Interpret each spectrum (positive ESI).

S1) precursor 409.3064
67.055, int 5.8 C5H7+
81.070, int 8.1 C6H9+
83.061, int 15.6 C4H7N2+
84.045, int 27.3 C4H6NO+
95.086, int 7.8 C7H11+
101.071, int 10.3 C4H9N2O+
102.055, int 5.2 C4H8NO2+
109.101, int 4.8 C8H13+
129.066, int 42.5 C5H9N2O2+
130.050, int 100.0 C5H8NO3+
147.077, int 38.4 C5H11N2O3+
263.237, int 5.7 C18H31O+ loss of C5H10N2O3
Annotation: A weak lead: FA 18:2 amide of glutamine, C23H40N2O4, [M+H]+. Estimated probability 0.55. RT = 388 s

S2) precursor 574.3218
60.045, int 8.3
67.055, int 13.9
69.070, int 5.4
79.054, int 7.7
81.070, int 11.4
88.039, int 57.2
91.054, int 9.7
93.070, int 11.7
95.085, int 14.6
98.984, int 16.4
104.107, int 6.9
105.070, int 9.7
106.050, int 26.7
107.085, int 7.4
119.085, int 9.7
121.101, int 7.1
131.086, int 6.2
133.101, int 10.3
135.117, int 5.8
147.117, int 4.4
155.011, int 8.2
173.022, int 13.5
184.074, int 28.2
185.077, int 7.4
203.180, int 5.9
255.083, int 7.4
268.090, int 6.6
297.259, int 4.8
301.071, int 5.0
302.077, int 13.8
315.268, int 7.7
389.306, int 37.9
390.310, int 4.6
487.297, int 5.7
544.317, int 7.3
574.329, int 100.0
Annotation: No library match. No confident formula. Fragments with one fitting formula: 147.117 C11H15+, 135.117 C10H15+, 133.101 C10H13+, 131.086 C10H11+, 121.101 C9H13+, 119.085 C9H11+, 107.085 C8H11+, 106.050 C3H8NO3+, 105.070 C8H9+, 104.107 C5H14NO+, 95.085 C7H11+, 93.070 C7H9+, 91.054 C7H7+, 88.039 C3H6NO2+, 81.070 C6H9+, 79.054 C6H7+, 69.070 C5H9+, 67.055 C5H7+, 60.045 C2H6NO+. Commonly read as 91.054 (benzyl or tropylium), though other structures fit. RT = 389 s

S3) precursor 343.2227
60.045, int 7.8 C2H6NO+
69.070, int 4.4 C5H9+
81.070, int 6.1 C6H9+
88.040, int 3.6 C3H6NO2+
89.060, int 3.2
89.067, int 3.2
101.088, int 3.3
105.034, int 7.8 C7H5O+
106.050, int 37.8 C3H8NO3+
127.059, int 4.1
163.076, int 19.6 C10H11O2+ loss of C7H20N2O3
181.861, int 3.5
185.090, int 3.6
325.215, int 6.1
343.222, int 100.0 C17H31N2O5+ precursor
Annotation: Ion formula probably C17H31N2O5+. This scan alone may not settle the call. Estimated probability 0.83. RT = 389 s.
Candidates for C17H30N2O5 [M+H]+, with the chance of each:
  C=CC(=O)NCCCCCCCCCCC(=O)NC(CO)C(=O)O 0.24
  CCCCCCC=CCCCC(=O)NCC(=O)NC(CO)C(=O)O (in silico) 0.03
  not listed 0.73

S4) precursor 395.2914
67.055, int 5.6 C5H7+
69.070, int 11.5 C5H9+
70.029, int 5.0 C3H4NO+
87.055, int 45.3 C3H7N2O+
88.039, int 76.2 C3H6NO2+
95.086, int 4.8 C7H11+
116.034, int 5.4 C4H6NO3+
133.061, int 100.0 C4H9N2O3+
Annotation: A weak lead: FA 18:2 amide of asparagine, C22H38N2O4, [M+H]+. Estimated probability 0.69. RT = 390 s

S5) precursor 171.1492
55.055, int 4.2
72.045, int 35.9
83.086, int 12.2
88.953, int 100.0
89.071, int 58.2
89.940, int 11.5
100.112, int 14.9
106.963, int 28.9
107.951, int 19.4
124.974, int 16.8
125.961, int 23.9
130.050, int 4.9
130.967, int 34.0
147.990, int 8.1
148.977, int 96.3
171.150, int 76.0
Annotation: C9H19N2O+; most likely C9H18N2O as [M+H]+. No structure assigned. Much of the strong signal is not assigned to this ion. RT = 390 s

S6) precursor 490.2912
57.070, int 4.1 C4H9+
71.086, int 4.6 C5H11+
120.966, int 13.8
122.027, int 4.4
195.003, int 9.6 C3H9NaO6P+
327.290, int 33.1 C20H39O3+ loss of C2H7NNaO4P
429.239, int 25.6 C20H39NaO6P+ loss of C2H7NO
447.249, int 100.0 C20H41NaO7P+ loss of C2H5N
448.252, int 5.9
490.291, int 21.1 C22H46NNaO7P+ precursor
Annotation: A weak lead: LPE 17:0, C22H46NO7P, [M+Na]+. Estimated probability 0.96. RT = 391 s

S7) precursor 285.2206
57.070, int 6.8 C4H9+
67.055, int 3.9 C5H7+
69.070, int 3.2 C5H9+
71.086, int 7.0 C5H11+
80.948, int 2.9
81.070, int 4.1 C6H9+
85.101, int 4.5 C6H13+
95.086, int 5.2 C7H11+ loss of C13H18O
109.101, int 3.8 C8H13+ loss of C12H16O
121.834, int 2.7
129.070, int 48.1 C10H9+ loss of C10H20O
131.086, int 6.0 C10H11+ loss of C10H18O
141.070, int 6.7 C11H9+ loss of C9H20O
145.101, int 16.7 C11H13+ loss of C9H16O
155.085, int 4.8 C12H11+ loss of C8H18O
157.101, int 13.8 C12H13+ loss of C8H16O
169.102, int 11.6 C13H13+ loss of C7H16O
171.117, int 6.9 C13H15+ loss of C7H14O
173.096, int 6.7 C12H13O+ loss of C8H16
183.117, int 12.9 C14H15+ loss of C6H14O
195.247, int 3.0
201.128, int 6.0 C14H17O+ loss of C6H12
201.163, int 4.2
241.195, int 14.4 C18H25+ loss of C2H4O
242.285, int 5.2
243.288, int 32.5
267.211, int 24.6 C20H27+ loss of H2O
285.221, int 100.0 C20H29O+ precursor
Annotation: Composition C20H29O+; not identified further. This scan alone may not settle the call. Estimated probability 0.93. RT = 391 s

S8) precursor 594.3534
86.097, int 17.0 C5H12N+
104.107, int 100.0 C5H14NO+
146.982, int 14.1 C2H5NaO4P+
535.280, int 26.1 C27H45NaO7P+ loss of C3H9N
594.352, int 4.2 C30H54NNaO7P+ precursor
Annotation: A weak lead: LPC 22:4, C30H54NO7P, [M+Na]+. Estimated probability 0.62. RT = 392 s

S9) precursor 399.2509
55.055, int 28.0 C4H7+
57.070, int 70.6 C4H9+
59.050, int 6.8 C3H7O+
71.086, int 4.4 C5H11+
83.086, int 30.8 C6H11+
85.029, int 10.6 C4H5O2+
98.984, int 15.9 H4O4P+
101.096, int 55.2 C6H13O+
125.000, int 6.5 C2H6O4P+
143.011, int 18.2 C2H8O5P+
199.073, int 100.0 C6H16O5P+
299.161, int 36.6 C12H28O6P+ loss of C6H12O
341.180, int 15.0
359.189, int 12.4
399.252, int 18.7 C18H40O7P+ precursor
Annotation: Likely Tri(butoxyethyl)phosphate, CCCCOCCOP(=O)(OCCOCCCC)OCCOCCCC (C18H39O7P, [M+H]+). Likely class: Organic phosphoric acids and derivatives. Estimated probability 0.86. RT = 393 s.
Candidates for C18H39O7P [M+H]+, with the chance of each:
  Tri(butoxyethyl)phosphate, CCCCOCCOP(=O)(OCCOCCCC)OCCOCCCC 0.86
  not listed 0.14

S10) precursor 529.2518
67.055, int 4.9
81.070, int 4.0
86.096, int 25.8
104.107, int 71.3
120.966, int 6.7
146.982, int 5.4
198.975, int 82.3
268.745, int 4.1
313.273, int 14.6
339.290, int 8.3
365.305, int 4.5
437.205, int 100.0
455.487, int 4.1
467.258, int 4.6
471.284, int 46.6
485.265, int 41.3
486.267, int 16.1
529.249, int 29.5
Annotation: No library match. No confident formula. Fragments with one fitting formula: 104.107 C5H14NO+, 86.096 C5H12N+. Commonly read as 104.107 (choline), 86.096 (leucine or isoleucine immonium), though other structures fit. RT = 393 s

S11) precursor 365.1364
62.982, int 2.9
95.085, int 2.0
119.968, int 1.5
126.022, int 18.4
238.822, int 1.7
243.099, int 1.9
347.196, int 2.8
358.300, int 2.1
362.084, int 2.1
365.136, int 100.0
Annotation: Ion formula probably C20H22NaO5+. This scan alone may not settle the call. RT = 394 s

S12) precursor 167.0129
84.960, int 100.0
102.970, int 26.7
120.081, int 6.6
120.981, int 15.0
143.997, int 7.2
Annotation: Reads as inorganic or metal-containing ion. Estimated probability 0.80. RT = 394 s

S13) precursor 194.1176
58.066, int 16.9 C3H8N+ loss of C8H8O2
107.049, int 2.4 C7H7O+ loss of C4H9NO
135.044, int 53.0 C8H7O2+ loss of C3H9N
194.118, int 100.0 C11H16NO2+ precursor
Annotation: Tentatively (4-carboxyphenyl)methyl-trimethylazanium, C[N+](C)(C)Cc1ccc(C(=O)O)cc1 (C11H16NO2, [M]+). Estimated probability 0.58. RT = 395 s.
Candidates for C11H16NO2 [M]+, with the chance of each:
  (4-carboxyphenyl)methyl-trimethylazanium, C[N+](C)(C)Cc1ccc(C(=O)O)cc1 0.58
  (3-carboxyphenyl)methyl-trimethylazanium, C[N+](C)(C)Cc1cccc(C(=O)O)c1 0.06
  not listed 0.36

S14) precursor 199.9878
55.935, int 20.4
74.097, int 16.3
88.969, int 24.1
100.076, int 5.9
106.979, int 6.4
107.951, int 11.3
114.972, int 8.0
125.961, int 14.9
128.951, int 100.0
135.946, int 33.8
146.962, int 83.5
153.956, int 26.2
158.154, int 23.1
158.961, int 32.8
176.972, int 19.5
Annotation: Reads as inorganic or metal-containing ion. Estimated probability 0.80. RT = 395 s

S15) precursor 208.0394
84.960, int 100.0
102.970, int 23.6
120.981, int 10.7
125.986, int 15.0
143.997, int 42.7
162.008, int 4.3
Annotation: Reads as calcium adduct ion (CaC7H10N3O2+). Estimated probability 0.80. RT = 397 s

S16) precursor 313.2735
57.034, int 5.3 C3H5O+
57.070, int 33.4 C4H9+
69.071, int 4.7 C5H9+
71.086, int 28.7 C5H11+
81.070, int 15.7 C6H9+
83.086, int 4.7 C6H11+
84.960, int 14.9
85.101, int 23.5 C6H13+
95.086, int 16.1 C7H11+
104.107, int 5.5
109.101, int 6.6 C8H13+
120.106, int 3.5
184.072, int 6.0
192.911, int 17.6
220.906, int 4.2
238.916, int 4.7
248.900, int 7.3
266.911, int 27.9
313.273, int 100.0 C19H37O3+ precursor
Annotation: Ion formula probably C19H37O3+. Possibly formed in the source. Estimated probability 0.58. RT = 397 s
